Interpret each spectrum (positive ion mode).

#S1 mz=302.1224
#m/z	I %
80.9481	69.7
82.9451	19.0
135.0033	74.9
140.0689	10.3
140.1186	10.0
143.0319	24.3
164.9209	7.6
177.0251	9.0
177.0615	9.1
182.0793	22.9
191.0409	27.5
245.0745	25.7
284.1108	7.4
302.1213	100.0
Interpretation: The ion is C11H21NNaO7+. Elutes at 0.3 min.

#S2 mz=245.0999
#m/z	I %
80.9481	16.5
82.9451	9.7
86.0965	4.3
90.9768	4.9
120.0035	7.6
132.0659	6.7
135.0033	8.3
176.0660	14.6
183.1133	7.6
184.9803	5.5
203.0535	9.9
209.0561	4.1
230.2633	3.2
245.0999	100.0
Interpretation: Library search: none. No confident formula. Precursor loses C3H6 to 203.0535. By mass alone: 86.0965 C5H12N+. Elutes at 0.4 min.

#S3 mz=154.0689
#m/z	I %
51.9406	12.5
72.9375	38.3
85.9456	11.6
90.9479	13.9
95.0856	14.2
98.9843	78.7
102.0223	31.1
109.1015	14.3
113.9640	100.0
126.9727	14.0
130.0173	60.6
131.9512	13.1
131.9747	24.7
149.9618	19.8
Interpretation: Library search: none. No confident formula. By mass alone: 95.0856 C7H11+. Elutes at 3.1 min.

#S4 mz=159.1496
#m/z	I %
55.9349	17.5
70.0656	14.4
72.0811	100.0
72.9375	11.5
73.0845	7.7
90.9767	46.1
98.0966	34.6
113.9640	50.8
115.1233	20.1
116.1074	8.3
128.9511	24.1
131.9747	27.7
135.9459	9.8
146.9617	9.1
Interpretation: Ion C8H19N2O+, likely [M+H]+ of C8H18N2O; structure open. Much of the strong signal is not assigned to this ion. Elutes at 3.9 min.

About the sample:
Species: Homo sapiens
Acquired on: Q Exactive
Sample: material: serum
Data set: U19 T1000 Serum Untargeted Metabolomics
Keywords: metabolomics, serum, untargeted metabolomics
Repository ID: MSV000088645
